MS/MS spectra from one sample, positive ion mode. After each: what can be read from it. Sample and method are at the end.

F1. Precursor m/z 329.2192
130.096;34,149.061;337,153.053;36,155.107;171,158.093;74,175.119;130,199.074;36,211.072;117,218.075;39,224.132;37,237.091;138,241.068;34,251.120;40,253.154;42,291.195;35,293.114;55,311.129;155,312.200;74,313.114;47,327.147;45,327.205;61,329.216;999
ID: Ion formula C15H29N4O4+; adduct and structure open. A better scan would help confirm this. RT 2.7 min.

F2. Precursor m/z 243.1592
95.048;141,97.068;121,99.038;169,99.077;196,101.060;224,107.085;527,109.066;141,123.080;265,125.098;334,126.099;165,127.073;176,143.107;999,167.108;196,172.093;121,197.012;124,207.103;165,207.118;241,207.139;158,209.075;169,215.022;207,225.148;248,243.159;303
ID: Best ion formula, uncertain: C13H23O4+. RT 2.7 min.

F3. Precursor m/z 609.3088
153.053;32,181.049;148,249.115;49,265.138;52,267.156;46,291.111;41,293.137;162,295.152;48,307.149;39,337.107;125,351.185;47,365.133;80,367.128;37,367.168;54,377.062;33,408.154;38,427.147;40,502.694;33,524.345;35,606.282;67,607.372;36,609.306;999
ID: Ion formula C26H50NaO14+; adduct and structure open. Another ion of the same compound would help confirm this. RT 2.7 min.

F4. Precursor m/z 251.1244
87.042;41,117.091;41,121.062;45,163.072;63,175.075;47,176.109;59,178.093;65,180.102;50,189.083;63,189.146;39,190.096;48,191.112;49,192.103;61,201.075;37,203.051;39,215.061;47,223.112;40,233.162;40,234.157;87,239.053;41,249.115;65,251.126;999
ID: Best ion formula, uncertain: C12H20NaO4+. A better scan would help confirm this. RT 2.7 min.

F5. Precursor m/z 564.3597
87.043;30 <C4H7O2+>,89.060;263 <C4H9O2+>,90.063;22,133.087;261,149.059;20,177.112;86 <C8H17O4+>,181.047;58,221.137;58,251.124;23,265.143;24 <C15H21O4+>,309.189;30 <C14H29O7+>,321.131;25,323.150;64,337.108;111,365.136;31,397.243;20,415.239;22,547.220;24,547.333;597 <C24H51O13+ loss of NH3>,548.330;155 <C23H50NO13+ loss of CH4>,549.341;45,564.359;999 <precursor>
ID: Ion formula C24H54NO13+; adduct and structure open. A better scan would help confirm this. RT 2.7 min.

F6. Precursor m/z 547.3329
89.060;649 <C4H9O2+>,90.064;55,131.074;50,133.086;766 <C6H13O3+>,175.099;51,177.112;459 <C8H17O4+>,178.114;54,181.050;47 <C9H9O4+>,221.139;173 <C10H21O5+>,237.133;43 <C10H21O6+>,239.144;49 <C17H19O+>,249.107;74,265.167;58,283.177;78,307.155;50,309.196;125,337.108;362,338.109;114,353.216;50 <C16H33O8+>,459.290;43,503.307;115 <C22H47O12+ loss of C2H4O>,547.333;999 <precursor>
ID: Tentatively dodecaethylene glycol, OCCOCCOCCOCCOCCOCCOCCOCCOCCOCCOCCOCCO (C24H50O13, [M+H]+). Class: Organooxygen compounds. RT 2.7 min.
Structure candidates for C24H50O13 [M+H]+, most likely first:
  dodecaethylene glycol, OCCOCCOCCOCCOCCOCCOCCOCCOCCOCCOCCOCCO (68%)
  other (32%)

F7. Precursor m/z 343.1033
81.031;31,85.027;33,97.028;54 <C5H5O2+>,99.044;49 <C5H7O2+>,105.034;110 <C7H5O+>,127.039;30,138.030;23,140.047;58,145.049;27,153.054;50 <C8H9O3+>,155.068;28,163.074;492,164.079;81,171.067;37,181.050;999 <C9H9O4+>,182.054;100,199.062;42,283.147;33,325.092;103 <C15H17O8+ loss of H2O>,326.093;27,341.193;113,343.108;91
ID: Best ion formula, uncertain: C15H19O9+. A better scan would help confirm this. RT 2.7 min.

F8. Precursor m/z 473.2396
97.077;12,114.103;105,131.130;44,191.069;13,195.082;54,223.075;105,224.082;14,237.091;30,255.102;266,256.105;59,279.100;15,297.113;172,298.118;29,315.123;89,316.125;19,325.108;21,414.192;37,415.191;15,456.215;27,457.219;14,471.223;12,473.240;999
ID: Formula candidates: C24H33N4O6+, score 0.60. If right, neutral C24H32N4O6, [M+H]+. Assuming C24H33N4O6+: peaks explained: 456.215 C24H30N3O6+, 414.192 C23H28NO6+, 325.108 C19H17O5+, 315.123 C18H19O5+, 297.113 C18H17O4+, 255.102 C16H15O3+, 237.091 C16H13O2+, 224.082 C13H10N3O+, 223.075 C15H11O2+, 191.069 C11H11O3+, 114.103 C5H12N3+. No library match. RT 2.8 min.

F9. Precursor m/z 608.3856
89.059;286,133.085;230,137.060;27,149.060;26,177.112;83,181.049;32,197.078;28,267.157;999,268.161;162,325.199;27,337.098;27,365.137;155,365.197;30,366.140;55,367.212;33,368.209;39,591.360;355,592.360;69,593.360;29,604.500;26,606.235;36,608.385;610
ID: Ion formula C26H58NO14+; adduct and structure open. A better scan would help confirm this. RT 2.8 min.

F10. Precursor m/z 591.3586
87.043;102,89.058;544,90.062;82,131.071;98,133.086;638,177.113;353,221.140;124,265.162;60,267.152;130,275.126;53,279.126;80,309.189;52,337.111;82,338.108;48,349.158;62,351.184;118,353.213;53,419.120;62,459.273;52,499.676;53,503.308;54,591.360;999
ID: Likely HO-PEG13-OH, OCCOCCOCCOCCOCCOCCOCCOCCOCCOCCOCCOCCOCCO (C26H54O14, [M+H]+). RT 2.8 min.

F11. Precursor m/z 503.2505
114.101;119,131.127;34,137.060;101 <C8H9O2+>,165.069;24 <C13H9+>,203.070;28 <C12H11O3+>,221.064;27,225.090;28 <C15H13O2+>,253.088;40 <C19H11N+•>,267.160;45,277.087;29,285.111;142,286.115;30,309.117;28,327.123;135 <C19H19O5+>,328.131;26 <C19H20O5+•>,345.129;83,346.146;32,355.119;36 <C20H19O6+>,367.196;24 <C17H27N4O5+>,444.204;42 <C24H30NO7+ loss of CH5N3>,487.223;25,503.251;999 <precursor>
ID: Ion C25H35N4O7+, likely [M+H]+ of C25H34N4O7; structure open. RT 2.8 min.

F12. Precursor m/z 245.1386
83.087;46,87.042;36,97.101;135 <C7H13+>,107.083;44,124.108;22,125.097;284,135.079;37 <C9H11O+>,143.108;59 <C8H15O2+>,152.142;25,153.093;24,160.074;31,167.109;21,171.102;111 <C9H15O3+ loss of C3H6O2>,179.072;24,189.113;231 <C9H17O4+ loss of C3H4O>,203.070;24,225.100;35,227.128;188 <C12H19O4+ loss of H2O>,227.166;33,228.135;47,236.123;22,245.139;999 <precursor>
ID: Ion formula C12H21O5+; adduct and structure open. A better scan would help confirm this. RT 2.8 min.

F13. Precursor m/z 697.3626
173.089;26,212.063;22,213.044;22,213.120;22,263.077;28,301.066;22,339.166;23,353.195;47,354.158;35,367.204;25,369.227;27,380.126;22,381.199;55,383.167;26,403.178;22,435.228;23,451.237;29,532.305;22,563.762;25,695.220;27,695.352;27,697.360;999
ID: Ion formula C30H58NaO16+; adduct and structure open. Another ion of the same compound would help confirm this. RT 2.8 min.

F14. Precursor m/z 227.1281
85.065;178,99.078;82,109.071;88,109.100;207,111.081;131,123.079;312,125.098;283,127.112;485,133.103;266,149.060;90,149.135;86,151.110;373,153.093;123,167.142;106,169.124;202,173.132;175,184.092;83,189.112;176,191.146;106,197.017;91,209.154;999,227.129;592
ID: Ion formula C12H19O4+; adduct and structure open. A better scan would help confirm this. Much of the strong signal is not assigned to this ion. RT 2.9 min.

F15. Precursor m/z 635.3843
87.040;47,89.059;669 <C4H9O2+ from *CCOCCO>,107.071;94 <C4H11O3+ from *OCCOCCO>,133.086;723 <C6H13O3+ from *CCOCCOCCO>,134.090;72,175.095;53,177.111;205,221.140;107,251.124;48,265.168;106,283.178;63,293.143;48,309.194;65,321.130;100,325.159;41 <C24H21O+>,327.184;46,337.107;178,353.219;133,503.301;43,591.348;50,633.298;76,635.383;999 <precursor>
ID: Likely HO-PEG14-OH, OCCOCCOCCOCCOCCOCCOCCOCCOCCOCCOCCOCCOCCOCCO (C28H58O15, [M+H]+). A better scan would help confirm this. RT 2.9 min.
Structure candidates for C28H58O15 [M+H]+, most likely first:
  HO-PEG14-OH, OCCOCCOCCOCCOCCOCCOCCOCCOCCOCCOCCOCCOCCOCCO (78%)
  COC(COCCO)COCC(COCC(COCC(COCC(COCC(COCCO)OC)OC)OC)OC)OC (3%)
  other (19%)

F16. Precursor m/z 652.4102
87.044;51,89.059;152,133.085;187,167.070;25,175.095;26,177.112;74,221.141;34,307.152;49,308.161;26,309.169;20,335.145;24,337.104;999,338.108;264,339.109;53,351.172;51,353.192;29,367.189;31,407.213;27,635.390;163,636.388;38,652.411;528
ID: Best ion formula, uncertain: C28H62NO15+. RT 2.9 min.

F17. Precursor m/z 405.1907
137.060;79 <C8H9O2+>,151.039;86 <C8H7O3+>,151.072;81,153.055;74 <C8H9O3+>,163.074;198,167.070;999 <C9H11O3+>,181.088;99,193.087;260,197.130;72,203.082;65,233.078;76,249.089;71,251.127;69 <C14H19O4+>,287.134;65,303.102;72 <C20H15O3+>,355.154;111 <C21H23O5+ loss of CH6O2>,387.176;282,388.182;65,389.186;77,391.221;86,403.151;81,403.198;91
ID: Ion C22H29O7+, likely [M+H]+ of C22H28O7; structure open. RT 2.9 min.
Structure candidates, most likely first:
  COc1cc(C(O)C(C)C(C)Cc2cc(OC)c3c(c2)OCO3)cc(O)c1OC as [M+H]+ (4%)
  COc1cc(CCC(=O)c2c(O)cc(O)c(CCC(C)C)c2O)cc(OC)c1O as [M+H]+ (3%)
  5,5'-Dimethoxysecoisolariciresinol, COc1cc(CC(CO)C(CO)Cc2cc(OC)c(O)c(OC)c2)cc(OC)c1O as [M+H-H2O]+ (3%)
  other (90%)

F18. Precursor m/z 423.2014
123.083;26,131.049;46 <C9H7O+>,151.077;55,161.059;57 <C10H9O2+>,162.062;33,163.075;65 <C10H11O2+>,167.039;30,167.070;999 <C9H11O3+>,168.074;100,181.087;27,187.076;46 <C12H11O2+>,193.088;191,194.092;34,233.119;55,237.110;57,251.125;31,355.155;103 <C21H23O5+ loss of CH8O3>,387.179;87 <C22H27O6+ loss of 2 H2O>,388.178;44,405.188;114,406.190;31,423.199;68 <precursor>
ID: Ion C22H31O8+, likely [M+H]+ of C22H30O8; structure open. A better scan would help confirm this. RT 2.9 min.
Structure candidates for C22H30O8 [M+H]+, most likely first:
  5,5'-Dimethoxysecoisolariciresinol, COc1cc(CC(CO)C(CO)Cc2cc(OC)c(O)c(OC)c2)cc(OC)c1O (30%)
  COc1cc(O)c(C(O)C(C)C(CO)Cc2cc(O)c(OC)c(OC)c2)cc1OC (in silico) (3%)
  other (67%)

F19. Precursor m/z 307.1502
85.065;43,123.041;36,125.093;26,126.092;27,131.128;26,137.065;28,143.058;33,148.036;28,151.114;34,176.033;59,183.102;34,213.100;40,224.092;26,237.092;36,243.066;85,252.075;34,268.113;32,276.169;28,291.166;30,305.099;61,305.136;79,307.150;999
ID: Best ion formula, uncertain: C15H24NaO5+. A better scan would help confirm this. RT 2.9 min.

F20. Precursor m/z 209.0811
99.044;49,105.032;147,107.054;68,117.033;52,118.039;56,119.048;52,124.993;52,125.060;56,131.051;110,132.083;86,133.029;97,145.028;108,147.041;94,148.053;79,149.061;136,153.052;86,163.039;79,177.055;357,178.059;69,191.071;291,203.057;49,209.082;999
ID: Ion formula C11H13O4+; adduct and structure open. RT 2.9 min.

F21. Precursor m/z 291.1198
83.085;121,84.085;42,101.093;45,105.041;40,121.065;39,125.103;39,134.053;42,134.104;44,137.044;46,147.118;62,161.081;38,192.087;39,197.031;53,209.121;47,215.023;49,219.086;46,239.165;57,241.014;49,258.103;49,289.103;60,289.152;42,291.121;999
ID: Fragments with one fitting formula: 121.065 C8H9O+, 83.085 C6H11+. No confident formula. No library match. RT 2.9 min.

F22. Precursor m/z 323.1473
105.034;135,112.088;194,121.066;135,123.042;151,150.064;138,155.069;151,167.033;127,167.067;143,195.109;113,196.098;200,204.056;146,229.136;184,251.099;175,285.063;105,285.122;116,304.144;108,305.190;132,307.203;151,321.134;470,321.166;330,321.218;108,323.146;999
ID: Best ion formula, uncertain: C15H24NaO6+. A better scan would help confirm this. RT 2.9 min.

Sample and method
Organism or sample type: Homo sapiens
MS platform: maXis
Sample metadata: material: feces
Data set: Danone fermentation study
